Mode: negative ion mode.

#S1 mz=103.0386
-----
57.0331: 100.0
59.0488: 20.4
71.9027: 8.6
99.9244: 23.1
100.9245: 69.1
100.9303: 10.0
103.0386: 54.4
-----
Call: Precursor loses CH2O2 to 57.0331. Formula: undetermined. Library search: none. The spectrum may be mixed. Observed at 8.3 min. Collision energy 21.5.

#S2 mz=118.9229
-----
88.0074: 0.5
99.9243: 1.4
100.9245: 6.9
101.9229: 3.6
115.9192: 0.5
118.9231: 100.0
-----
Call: Reads as inorganic or metal-containing ion. The spectrum may be mixed. Observed at 8.3 min. Collision energy 21.5.

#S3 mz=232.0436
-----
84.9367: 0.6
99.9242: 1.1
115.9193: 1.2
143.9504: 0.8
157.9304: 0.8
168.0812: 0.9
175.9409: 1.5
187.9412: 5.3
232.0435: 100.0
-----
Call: Reads as inorganic or metal-containing ion. Observed at 8.1 min. Collision energy 21.5.

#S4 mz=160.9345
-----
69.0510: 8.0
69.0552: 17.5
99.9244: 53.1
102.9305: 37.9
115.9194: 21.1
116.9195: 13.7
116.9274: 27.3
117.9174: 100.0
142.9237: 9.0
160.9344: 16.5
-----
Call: Reads as inorganic or metal-containing ion. The spectrum may be mixed. Observed at 8.4 min. Collision energy 21.5.

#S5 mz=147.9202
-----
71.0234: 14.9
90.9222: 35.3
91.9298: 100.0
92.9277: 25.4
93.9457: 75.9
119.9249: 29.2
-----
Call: Reads as inorganic or metal-containing ion. Observed at 8.1 min. Collision energy 21.5.

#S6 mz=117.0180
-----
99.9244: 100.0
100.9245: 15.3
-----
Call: Reads as inorganic or metal-containing ion. A better scan would help confirm this. The spectrum may be mixed. Observed at 8.2 min. Collision energy 21.5.

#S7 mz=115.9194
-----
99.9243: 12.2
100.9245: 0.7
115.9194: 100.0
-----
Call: Reads as inorganic or metal-containing ion. A better scan would help confirm this. Observed at 8.2 min. Collision energy 21.5.

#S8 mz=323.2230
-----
173.8686: 5.9
174.9554: 8.2
247.8182: 4.4
305.2122: 100.0 = C19H29O3- loss of H2O
323.2232: 48.5 = C19H31O4- precursor
-----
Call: The ion is C19H31O4-. A better scan would help confirm this. Observed at 8.1 min. Collision energy 21.5.
Ranked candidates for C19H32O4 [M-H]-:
  CC12CCC3C(CCC4CCCCC43C)C1C(O)(O)C(O)(O)C2, p=5%
  CC12CCCC1C1CCC3CCC(O)(O)C(O)(O)C3(C)C1CC2, p=3%
  none of these, p=92%

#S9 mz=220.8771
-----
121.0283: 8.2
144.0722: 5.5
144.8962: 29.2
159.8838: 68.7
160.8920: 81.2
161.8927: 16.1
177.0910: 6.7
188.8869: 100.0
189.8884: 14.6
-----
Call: Reads as inorganic or metal-containing ion. Observed at 8.4 min. Collision energy 21.5.

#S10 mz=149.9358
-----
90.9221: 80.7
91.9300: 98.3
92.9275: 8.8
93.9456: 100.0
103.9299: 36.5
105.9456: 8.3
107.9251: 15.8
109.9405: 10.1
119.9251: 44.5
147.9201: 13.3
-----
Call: Reads as inorganic or metal-containing ion. Observed at 8.4 min. Collision energy 21.5.

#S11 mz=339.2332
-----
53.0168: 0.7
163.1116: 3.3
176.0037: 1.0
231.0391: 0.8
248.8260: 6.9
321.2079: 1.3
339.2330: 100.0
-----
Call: The ion is C23H31O2-. Observed at 8.4 min. Collision energy 21.5.

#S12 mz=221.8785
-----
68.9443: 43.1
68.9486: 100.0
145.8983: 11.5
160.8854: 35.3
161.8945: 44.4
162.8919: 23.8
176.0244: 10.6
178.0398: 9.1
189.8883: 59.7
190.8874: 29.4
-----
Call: Reads as inorganic or metal-containing ion. Observed at 8.2 min. Collision energy 21.5.

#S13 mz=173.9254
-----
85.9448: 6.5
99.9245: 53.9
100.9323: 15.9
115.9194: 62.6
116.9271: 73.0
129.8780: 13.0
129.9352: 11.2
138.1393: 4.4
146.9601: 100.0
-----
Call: Reads as inorganic or metal-containing ion. Observed at 8.1 min. Collision energy 21.5.

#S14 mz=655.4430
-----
111.0801: 2.7
125.0959: 2.4
173.0806: 3.2
187.0966: 3.1 = C9H15O4-
229.1081: 2.5 = C11H17O5-
255.2330: 2.9 = C16H31O2-
417.2133: 7.5 = C20H33O9-
485.3488: 8.9 = C27H49O7- loss of C9H14O3
499.3639: 9.1 = C28H51O7- loss of C8H12O3
655.4438: 100.0 = C36H63O10- precursor
-----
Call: Ion formula probably C36H63O10-. Observed at 8.2 min. Collision energy 21.5.

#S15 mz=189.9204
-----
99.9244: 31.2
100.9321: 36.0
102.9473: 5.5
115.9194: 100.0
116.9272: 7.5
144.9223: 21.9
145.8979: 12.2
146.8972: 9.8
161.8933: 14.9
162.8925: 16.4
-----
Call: Reads as inorganic or metal-containing ion. Observed at 8.2 min. Collision energy 21.5.

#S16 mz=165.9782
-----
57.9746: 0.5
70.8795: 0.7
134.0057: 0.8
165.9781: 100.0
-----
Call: Reads as inorganic or metal-containing ion. A better scan would help confirm this. Observed at 8.2 min. Collision energy 21.5.

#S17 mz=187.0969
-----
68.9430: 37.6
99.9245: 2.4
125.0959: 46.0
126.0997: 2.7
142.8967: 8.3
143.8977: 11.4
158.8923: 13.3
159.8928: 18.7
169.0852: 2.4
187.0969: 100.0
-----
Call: Reads as inorganic or metal-containing ion. A better scan would help confirm this. Observed at 8.1 min. Collision energy 21.5.

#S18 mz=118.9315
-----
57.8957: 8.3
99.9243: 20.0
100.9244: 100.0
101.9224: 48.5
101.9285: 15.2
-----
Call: Reads as inorganic or metal-containing ion. The spectrum may be mixed. Observed at 8.3 min. Collision energy 21.5.

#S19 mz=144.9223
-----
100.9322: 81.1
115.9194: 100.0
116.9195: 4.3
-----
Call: Reads as inorganic or metal-containing ion. Observed at 8.2 min. Collision energy 21.5.

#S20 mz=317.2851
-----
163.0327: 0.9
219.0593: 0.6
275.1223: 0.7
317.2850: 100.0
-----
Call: The ion is C22H37O-. This ion alone may not settle the call. Observed at 8.1 min. Collision energy 21.5.

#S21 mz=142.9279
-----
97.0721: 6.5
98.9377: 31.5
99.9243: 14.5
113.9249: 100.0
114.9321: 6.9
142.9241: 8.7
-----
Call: Reads as inorganic or metal-containing ion. Observed at 8.2 min. Collision energy 21.5.

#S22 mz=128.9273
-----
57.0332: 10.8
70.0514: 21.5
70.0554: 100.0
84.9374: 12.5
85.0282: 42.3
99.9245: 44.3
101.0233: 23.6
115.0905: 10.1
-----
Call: Reads as inorganic or metal-containing ion. A better scan would help confirm this. The spectrum may be mixed. Observed at 8.2 min. Collision energy 21.5.

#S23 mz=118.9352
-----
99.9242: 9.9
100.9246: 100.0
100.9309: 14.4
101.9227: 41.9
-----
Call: Reads as inorganic or metal-containing ion. A better scan would help confirm this. The spectrum may be mixed. Observed at 8.2 min. Collision energy 21.5.

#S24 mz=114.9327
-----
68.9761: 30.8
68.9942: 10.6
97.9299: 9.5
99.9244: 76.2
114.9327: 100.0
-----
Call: Reads as inorganic or metal-containing ion. A better scan would help confirm this. Observed at 8.2 min. Collision energy 21.5.

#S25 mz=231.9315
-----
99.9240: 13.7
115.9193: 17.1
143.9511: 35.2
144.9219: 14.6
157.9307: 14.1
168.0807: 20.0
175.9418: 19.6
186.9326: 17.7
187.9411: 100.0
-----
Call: Reads as inorganic or metal-containing ion. The spectrum may be mixed. Observed at 8.3 min. Collision energy 21.5.

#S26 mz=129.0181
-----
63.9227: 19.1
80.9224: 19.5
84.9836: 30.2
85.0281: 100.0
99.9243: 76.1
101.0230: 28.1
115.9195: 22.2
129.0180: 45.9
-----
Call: Reads as inorganic or metal-containing ion. The spectrum may be mixed. Observed at 8.3 min. Collision energy 21.5.

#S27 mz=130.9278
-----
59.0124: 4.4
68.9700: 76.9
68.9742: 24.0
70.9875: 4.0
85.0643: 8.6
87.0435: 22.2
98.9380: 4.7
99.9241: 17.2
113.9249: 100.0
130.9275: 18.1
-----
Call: Reads as inorganic or metal-containing ion. The spectrum may be mixed. Observed at 8.2 min. Collision energy 21.5.

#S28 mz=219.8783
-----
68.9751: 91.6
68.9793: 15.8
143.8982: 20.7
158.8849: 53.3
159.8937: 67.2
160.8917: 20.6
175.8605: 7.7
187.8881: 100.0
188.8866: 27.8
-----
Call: Reads as inorganic or metal-containing ion. Observed at 8.1 min. Collision energy 21.5.

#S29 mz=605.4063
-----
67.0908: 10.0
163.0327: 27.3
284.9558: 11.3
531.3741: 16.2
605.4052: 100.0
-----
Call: Ion formula probably C35H57O8-. A better scan would help confirm this. Observed at 8.1 min. Collision energy 21.5.

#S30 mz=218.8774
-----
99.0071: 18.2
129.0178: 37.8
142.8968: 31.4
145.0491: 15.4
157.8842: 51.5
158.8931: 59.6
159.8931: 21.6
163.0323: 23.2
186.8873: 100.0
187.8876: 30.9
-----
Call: Reads as inorganic or metal-containing ion. The spectrum may be mixed. Observed at 8.2 min. Collision energy 21.5.

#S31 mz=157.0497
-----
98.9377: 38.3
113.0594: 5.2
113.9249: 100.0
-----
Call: Reads as inorganic or metal-containing ion. The spectrum may be mixed. Observed at 8.3 min. Collision energy 21.5.

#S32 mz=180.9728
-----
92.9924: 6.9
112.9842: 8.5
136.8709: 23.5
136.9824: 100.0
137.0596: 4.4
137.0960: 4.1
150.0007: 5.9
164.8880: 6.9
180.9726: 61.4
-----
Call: Reads as inorganic or metal-containing ion. Observed at 8.1 min. Collision energy 21.5.

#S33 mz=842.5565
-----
86.9506: 5.2
112.9840: 4.3
279.2330: 31.5 = C18H31O2-
295.2273: 21.4 = C18H31O3-
782.5333: 100.0 = C43H77NO9P- loss of C2H4O2
-----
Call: C45H81NO11P-; most likely C44H80NO9P as [M+HCOO]-. No structure assigned. Observed at 8.4 min. Collision energy 21.5.

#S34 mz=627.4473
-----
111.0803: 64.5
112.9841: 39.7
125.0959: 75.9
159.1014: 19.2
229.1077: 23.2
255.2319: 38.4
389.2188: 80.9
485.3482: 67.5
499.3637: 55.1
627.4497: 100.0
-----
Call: Ion formula probably C35H63O9-. Observed at 8.2 min. Collision energy 21.5.

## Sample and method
Source: Solanum lycopersicum
Instrument: Thermo Q Exactive Plus Orbitrap
This injection: strain: Moneymaker; treatment: control (no waterlogging); material: roots; method: C30 reversed phase, negative mode; extract: isopropanol/chloroform/methanol lipid extraction; chromatography: Reversed phase; Thermo Accucore C30 (150 x 2.1mm,2.6um)
Project: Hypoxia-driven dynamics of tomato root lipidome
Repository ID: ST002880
